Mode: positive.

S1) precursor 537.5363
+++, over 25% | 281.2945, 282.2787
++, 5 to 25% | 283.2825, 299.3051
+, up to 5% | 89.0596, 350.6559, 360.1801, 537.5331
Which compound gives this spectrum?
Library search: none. No confident formula. tR 2.7 min.

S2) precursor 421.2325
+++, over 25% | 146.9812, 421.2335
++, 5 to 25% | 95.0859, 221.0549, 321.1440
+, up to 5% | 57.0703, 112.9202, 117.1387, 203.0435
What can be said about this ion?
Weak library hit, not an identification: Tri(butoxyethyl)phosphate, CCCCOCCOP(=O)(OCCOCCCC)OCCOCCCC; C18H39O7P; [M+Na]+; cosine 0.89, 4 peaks. No confident formula. tR 2.6 min.

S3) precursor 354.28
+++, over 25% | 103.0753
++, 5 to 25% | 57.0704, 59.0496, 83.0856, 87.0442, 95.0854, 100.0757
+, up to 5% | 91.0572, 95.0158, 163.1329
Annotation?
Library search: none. No confident formula. tR 2.7 min.

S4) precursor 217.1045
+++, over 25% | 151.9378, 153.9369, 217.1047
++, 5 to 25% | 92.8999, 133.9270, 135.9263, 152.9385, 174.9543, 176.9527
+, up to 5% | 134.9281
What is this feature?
Likely inorganic or metal-containing ion. This scan alone may not settle the call. tR 2.7 min.

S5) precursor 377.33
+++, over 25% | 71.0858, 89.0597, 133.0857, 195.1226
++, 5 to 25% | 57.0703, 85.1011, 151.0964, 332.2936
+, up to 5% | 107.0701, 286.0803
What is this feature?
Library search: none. No confident formula. tR 2.7 min.

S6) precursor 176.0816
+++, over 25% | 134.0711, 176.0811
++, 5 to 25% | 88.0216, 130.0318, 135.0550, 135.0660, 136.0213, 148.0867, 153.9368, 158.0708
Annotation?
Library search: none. No confident formula. tR 2.7 min.

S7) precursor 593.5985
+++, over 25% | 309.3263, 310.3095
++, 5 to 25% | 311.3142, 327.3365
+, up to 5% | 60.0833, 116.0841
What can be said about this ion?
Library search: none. No confident formula. tR 2.7 min.

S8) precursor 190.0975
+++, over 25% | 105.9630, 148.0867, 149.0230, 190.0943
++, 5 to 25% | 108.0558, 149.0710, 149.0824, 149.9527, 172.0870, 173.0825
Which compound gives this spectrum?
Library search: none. No confident formula. tR 2.5 min.

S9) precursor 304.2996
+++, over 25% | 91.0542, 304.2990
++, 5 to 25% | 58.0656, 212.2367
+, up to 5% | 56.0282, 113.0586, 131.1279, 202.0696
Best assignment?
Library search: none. No confident formula. tR 2.7 min.

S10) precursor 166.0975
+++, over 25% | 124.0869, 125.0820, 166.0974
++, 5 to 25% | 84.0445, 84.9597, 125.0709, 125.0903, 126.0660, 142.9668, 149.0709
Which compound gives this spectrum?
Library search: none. No confident formula. tR 2.8 min.

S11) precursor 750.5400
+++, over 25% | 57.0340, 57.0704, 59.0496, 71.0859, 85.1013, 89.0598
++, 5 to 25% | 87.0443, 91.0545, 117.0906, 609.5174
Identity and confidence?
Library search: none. No confident formula. tR 2.6 min.

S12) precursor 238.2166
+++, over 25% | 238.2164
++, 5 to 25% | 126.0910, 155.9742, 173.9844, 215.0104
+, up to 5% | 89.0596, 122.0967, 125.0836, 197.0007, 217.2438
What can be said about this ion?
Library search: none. No confident formula. tR 2.4 min.

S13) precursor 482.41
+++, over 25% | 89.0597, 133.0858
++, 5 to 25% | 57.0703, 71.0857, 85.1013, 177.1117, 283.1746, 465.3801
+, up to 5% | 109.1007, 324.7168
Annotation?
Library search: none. No confident formula. tR 2.7 min.

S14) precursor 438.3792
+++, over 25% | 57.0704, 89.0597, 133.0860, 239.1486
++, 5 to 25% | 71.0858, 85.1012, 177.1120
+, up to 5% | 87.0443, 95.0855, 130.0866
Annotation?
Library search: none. No confident formula. tR 2.7 min.

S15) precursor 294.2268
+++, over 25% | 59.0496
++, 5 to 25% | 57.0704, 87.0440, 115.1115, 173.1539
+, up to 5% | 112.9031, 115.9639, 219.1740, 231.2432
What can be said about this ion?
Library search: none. No confident formula. tR 2.5 min.

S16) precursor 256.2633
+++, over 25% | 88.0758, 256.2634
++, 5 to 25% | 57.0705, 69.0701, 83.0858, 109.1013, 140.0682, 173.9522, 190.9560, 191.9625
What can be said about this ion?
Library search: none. No confident formula. tR 2.7 min.

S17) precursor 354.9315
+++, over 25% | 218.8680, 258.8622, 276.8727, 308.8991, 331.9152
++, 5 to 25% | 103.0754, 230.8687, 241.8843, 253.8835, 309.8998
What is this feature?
Likely inorganic or metal-containing ion. tR 2.4 min.

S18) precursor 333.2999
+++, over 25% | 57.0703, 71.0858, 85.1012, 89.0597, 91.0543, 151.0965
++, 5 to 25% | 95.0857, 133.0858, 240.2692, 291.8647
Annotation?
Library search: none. No confident formula. tR 2.7 min.

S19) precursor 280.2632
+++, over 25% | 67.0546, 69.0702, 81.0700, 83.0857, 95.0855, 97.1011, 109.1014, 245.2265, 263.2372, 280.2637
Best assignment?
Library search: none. No confident formula. tR 2.7 min.

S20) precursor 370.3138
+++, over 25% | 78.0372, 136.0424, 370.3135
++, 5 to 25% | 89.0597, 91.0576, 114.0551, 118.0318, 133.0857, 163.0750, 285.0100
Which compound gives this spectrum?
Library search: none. No confident formula. tR 2.7 min.

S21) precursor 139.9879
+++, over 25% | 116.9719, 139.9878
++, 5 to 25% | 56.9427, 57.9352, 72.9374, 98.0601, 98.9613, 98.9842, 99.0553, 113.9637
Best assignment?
Likely inorganic or metal-containing ion. tR 2.7 min.

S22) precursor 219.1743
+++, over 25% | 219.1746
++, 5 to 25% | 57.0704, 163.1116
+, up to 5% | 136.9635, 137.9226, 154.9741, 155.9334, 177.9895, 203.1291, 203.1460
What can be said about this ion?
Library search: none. No confident formula. tR 2.6 min.

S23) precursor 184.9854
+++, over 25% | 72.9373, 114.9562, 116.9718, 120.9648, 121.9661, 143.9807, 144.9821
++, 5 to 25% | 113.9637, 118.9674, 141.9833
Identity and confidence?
Likely inorganic or metal-containing ion. tR 2.5 min.

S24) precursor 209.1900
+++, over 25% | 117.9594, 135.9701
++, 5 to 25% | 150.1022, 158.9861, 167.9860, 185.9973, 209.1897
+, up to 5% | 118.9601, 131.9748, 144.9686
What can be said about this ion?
Likely inorganic or metal-containing ion. tR 2.7 min.

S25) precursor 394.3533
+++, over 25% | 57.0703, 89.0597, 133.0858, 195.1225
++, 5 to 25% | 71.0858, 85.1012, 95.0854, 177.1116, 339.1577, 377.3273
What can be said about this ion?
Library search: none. No confident formula. tR 2.7 min.

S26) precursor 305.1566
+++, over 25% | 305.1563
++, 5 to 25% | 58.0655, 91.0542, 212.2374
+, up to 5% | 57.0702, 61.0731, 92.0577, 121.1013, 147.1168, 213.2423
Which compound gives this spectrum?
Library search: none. No confident formula. tR 2.7 min.

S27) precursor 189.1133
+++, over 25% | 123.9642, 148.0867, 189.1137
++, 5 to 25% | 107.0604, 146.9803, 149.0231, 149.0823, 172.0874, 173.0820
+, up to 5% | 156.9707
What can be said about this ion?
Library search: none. No confident formula. tR 2.5 min.

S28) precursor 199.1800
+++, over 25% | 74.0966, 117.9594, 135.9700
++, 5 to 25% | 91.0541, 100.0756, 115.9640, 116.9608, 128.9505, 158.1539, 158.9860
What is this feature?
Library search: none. No confident formula. tR 2.4 min.

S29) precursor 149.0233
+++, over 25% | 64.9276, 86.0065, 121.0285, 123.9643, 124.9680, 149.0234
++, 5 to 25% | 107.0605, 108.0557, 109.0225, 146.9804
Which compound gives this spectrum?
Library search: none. No confident formula. tR 2.6 min.

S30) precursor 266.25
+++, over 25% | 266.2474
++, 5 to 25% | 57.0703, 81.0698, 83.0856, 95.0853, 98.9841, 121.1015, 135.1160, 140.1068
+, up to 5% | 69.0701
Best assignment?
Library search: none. No confident formula. tR 2.5 min.

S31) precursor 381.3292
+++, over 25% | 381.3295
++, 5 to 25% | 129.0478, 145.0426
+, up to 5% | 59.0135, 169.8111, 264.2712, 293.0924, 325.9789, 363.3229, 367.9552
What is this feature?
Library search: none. No confident formula. tR 2.5 min.

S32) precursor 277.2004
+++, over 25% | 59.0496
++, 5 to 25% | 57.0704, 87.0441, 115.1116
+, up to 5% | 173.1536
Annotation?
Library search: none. No confident formula. tR 2.5 min.

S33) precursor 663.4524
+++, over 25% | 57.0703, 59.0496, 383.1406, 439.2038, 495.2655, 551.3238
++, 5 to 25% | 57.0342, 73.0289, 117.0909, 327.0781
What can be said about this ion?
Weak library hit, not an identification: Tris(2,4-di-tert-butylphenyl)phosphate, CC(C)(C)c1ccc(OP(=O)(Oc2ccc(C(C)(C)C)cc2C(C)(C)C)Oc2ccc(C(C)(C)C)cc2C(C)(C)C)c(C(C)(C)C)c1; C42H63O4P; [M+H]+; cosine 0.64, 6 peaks. No confident formula. tR 2.8 min.

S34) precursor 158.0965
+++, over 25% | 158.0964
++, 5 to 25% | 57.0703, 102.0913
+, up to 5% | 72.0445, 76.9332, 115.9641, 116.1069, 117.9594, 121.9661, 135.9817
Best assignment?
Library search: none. No confident formula. tR 2.7 min.

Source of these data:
Mass spectrometer: Q Exactive
Study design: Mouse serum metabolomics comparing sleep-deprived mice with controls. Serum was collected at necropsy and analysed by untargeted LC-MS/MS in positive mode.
Run type: blank
Method: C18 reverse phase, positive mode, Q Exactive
Study: ONR Primary - plasma
Keywords: sleep, GNPS, plasma, metabolomics
